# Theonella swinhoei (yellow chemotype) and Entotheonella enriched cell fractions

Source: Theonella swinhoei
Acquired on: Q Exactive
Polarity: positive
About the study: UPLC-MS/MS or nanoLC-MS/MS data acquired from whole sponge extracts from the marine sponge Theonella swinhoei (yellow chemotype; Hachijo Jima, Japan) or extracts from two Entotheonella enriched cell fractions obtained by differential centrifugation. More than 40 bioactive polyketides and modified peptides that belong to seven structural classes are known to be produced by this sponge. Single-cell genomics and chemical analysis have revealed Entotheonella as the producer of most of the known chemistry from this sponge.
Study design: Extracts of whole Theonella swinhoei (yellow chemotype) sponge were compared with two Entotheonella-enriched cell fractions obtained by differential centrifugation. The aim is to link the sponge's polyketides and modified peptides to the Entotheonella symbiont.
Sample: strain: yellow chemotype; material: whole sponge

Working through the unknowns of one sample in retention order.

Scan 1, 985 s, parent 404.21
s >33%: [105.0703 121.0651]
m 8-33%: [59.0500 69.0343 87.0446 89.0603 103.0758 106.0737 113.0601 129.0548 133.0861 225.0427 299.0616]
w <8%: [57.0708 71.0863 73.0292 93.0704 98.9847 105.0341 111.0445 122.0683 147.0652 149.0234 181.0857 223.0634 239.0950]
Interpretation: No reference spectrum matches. No formula scored well. Small ions: 129.0548 C6H9O3+, 121.0651 C8H9O+, 113.0601 C6H9O2+, 111.0445 C6H7O2+, 105.0703 C8H9+, 103.0758 C5H11O2+, 93.0704 C7H9+, 89.0603 C4H9O2+, 87.0446 C4H7O2+, 73.0292 C3H5O2+, 69.0343 C4H5O+, 59.0500 C3H7O+.

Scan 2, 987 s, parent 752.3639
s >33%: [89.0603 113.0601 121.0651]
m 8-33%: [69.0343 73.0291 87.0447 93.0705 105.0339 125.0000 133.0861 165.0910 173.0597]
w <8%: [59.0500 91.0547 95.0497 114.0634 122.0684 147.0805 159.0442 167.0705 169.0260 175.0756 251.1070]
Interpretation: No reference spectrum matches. No formula scored well. Small ions: 121.0651 C8H9O+, 113.0601 C6H9O2+, 95.0497 C6H7O+, 93.0705 C7H9+, 91.0547 C7H7+, 89.0603 C4H9O2+, 87.0447 C4H7O2+, 73.0291 C3H5O2+, 69.0343 C4H5O+, 59.0500 C3H7O+.

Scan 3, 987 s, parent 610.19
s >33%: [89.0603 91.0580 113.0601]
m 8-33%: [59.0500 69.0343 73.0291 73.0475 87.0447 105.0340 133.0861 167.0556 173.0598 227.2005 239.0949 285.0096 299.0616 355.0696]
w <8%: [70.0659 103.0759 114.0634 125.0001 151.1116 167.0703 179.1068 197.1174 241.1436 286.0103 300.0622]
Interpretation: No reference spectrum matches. No formula scored well. Small ions: 113.0601 C6H9O2+, 89.0603 C4H9O2+, 87.0447 C4H7O2+, 73.0291 C3H5O2+, 70.0659 C4H8N+, 69.0343 C4H5O+.

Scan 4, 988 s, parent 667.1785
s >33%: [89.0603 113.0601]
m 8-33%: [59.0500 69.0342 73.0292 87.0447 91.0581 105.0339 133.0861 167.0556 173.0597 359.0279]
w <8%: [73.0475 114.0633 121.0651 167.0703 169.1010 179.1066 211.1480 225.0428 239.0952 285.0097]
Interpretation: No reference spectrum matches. No formula scored well. Small ions: 121.0651 C8H9O+, 113.0601 C6H9O2+, 89.0603 C4H9O2+, 87.0447 C4H7O2+, 73.0292 C3H5O2+, 69.0342 C4H5O+, 59.0500 C3H7O+.

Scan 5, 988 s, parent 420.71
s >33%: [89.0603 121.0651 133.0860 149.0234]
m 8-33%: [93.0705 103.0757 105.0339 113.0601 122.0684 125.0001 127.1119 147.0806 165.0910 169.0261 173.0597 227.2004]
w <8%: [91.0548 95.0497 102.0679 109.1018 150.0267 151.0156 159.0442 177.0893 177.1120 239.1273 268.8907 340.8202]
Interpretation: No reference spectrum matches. No formula scored well. Small ions: 127.1119 C8H15O+, 121.0651 C8H9O+, 113.0601 C6H9O2+, 103.0757 C5H11O2+, 95.0497 C6H7O+, 93.0705 C7H9+, 91.0548 C7H7+, 89.0603 C4H9O2+.

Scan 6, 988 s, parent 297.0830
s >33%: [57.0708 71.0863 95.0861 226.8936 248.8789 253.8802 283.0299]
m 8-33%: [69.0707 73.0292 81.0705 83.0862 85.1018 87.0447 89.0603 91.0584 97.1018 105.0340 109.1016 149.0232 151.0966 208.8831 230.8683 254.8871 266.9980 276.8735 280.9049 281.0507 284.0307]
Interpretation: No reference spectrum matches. No formula scored well. Small ions: 95.0861 C7H11+, 89.0603 C4H9O2+, 87.0447 C4H7O2+, 85.1018 C6H13+, 83.0862 C6H11+, 81.0705 C6H9+, 73.0292 C3H5O2+, 71.0863 C5H11+, 69.0707 C5H9+.

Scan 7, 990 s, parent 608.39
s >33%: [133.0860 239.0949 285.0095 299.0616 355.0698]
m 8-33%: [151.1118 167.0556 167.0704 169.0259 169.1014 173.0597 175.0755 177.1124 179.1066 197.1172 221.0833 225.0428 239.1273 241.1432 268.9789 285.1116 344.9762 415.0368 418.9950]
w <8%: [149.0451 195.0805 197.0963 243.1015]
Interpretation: Likely siloxane background ion. Confidence 0.95.

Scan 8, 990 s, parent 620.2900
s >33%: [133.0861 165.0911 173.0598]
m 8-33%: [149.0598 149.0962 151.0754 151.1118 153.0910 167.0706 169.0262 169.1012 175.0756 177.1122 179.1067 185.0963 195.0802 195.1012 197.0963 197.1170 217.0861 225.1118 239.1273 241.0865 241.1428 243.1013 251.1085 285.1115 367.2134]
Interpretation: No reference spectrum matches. No formula scored well.

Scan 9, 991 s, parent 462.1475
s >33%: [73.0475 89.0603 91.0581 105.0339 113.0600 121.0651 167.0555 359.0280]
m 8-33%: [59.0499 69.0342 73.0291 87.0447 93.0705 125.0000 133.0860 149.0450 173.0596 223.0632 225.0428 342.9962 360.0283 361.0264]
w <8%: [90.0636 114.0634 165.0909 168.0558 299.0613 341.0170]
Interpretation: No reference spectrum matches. No formula scored well. Small ions: 149.0450 C5H9O5+, 121.0651 C8H9O+, 113.0600 C6H9O2+, 93.0705 C7H9+, 89.0603 C4H9O2+, 87.0447 C4H7O2+, 73.0291 C3H5O2+, 69.0342 C4H5O+, 59.0499 C3H7O+.

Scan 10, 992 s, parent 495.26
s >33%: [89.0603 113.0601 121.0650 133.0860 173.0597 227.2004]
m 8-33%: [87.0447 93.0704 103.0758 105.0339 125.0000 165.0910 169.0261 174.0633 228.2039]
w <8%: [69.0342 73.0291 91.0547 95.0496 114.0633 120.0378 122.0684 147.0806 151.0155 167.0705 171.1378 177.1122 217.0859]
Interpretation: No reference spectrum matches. No formula scored well. Small ions: 121.0650 C8H9O+, 113.0601 C6H9O2+, 103.0758 C5H11O2+, 95.0496 C6H7O+, 93.0704 C7H9+, 91.0547 C7H7+, 89.0603 C4H9O2+, 87.0447 C4H7O2+, 73.0291 C3H5O2+, 69.0342 C4H5O+.

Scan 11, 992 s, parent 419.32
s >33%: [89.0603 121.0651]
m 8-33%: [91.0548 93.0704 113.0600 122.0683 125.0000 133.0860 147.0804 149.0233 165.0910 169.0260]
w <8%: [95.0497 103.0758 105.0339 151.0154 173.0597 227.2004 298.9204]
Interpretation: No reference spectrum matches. No formula scored well. Small ions: 121.0651 C8H9O+, 113.0600 C6H9O2+, 103.0758 C5H11O2+, 95.0497 C6H7O+, 93.0704 C7H9+, 91.0548 C7H7+, 89.0603 C4H9O2+.

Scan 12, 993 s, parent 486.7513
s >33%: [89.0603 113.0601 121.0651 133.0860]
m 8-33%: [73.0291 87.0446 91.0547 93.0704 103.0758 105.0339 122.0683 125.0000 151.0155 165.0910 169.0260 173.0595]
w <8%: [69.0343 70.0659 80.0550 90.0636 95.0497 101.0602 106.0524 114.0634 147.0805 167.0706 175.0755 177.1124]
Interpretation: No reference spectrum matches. No formula scored well. Small ions: 121.0651 C8H9O+, 113.0601 C6H9O2+, 103.0758 C5H11O2+, 101.0602 C5H9O2+, 95.0497 C6H7O+, 93.0704 C7H9+, 91.0547 C7H7+, 89.0603 C4H9O2+, 87.0446 C4H7O2+, 73.0291 C3H5O2+, 70.0659 C4H8N+, 69.0343 C4H5O+.

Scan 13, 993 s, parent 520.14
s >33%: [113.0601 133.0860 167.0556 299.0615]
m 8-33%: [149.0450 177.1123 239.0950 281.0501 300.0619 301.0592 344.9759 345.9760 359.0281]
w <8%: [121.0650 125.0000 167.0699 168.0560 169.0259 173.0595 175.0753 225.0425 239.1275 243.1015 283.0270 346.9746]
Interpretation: Likely siloxane background ion. Confidence 0.95.

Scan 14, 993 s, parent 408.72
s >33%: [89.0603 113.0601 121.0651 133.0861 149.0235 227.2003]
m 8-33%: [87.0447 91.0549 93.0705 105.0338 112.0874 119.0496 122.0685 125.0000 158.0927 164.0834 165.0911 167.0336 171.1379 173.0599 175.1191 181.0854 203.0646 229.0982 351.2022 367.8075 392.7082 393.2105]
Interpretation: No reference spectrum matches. No formula scored well. Small ions: 158.0927 C6H12N3O2+, 121.0651 C8H9O+, 113.0601 C6H9O2+, 112.0874 C5H10N3+, 93.0705 C7H9+, 91.0549 C7H7+, 89.0603 C4H9O2+, 87.0447 C4H7O2+.

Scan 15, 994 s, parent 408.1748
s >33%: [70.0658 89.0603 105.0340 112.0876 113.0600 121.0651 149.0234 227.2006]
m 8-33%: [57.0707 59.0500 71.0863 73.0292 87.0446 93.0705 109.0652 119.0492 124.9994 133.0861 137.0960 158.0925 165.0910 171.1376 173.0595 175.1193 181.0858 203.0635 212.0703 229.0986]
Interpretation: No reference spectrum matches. No formula scored well. Small ions: 121.0651 C8H9O+, 113.0600 C6H9O2+, 112.0876 C5H10N3+, 109.0652 C7H9O+, 93.0705 C7H9+, 89.0603 C4H9O2+, 87.0446 C4H7O2+, 73.0292 C3H5O2+, 71.0863 C5H11+, 70.0658 C4H8N+, 57.0707 C4H9+.
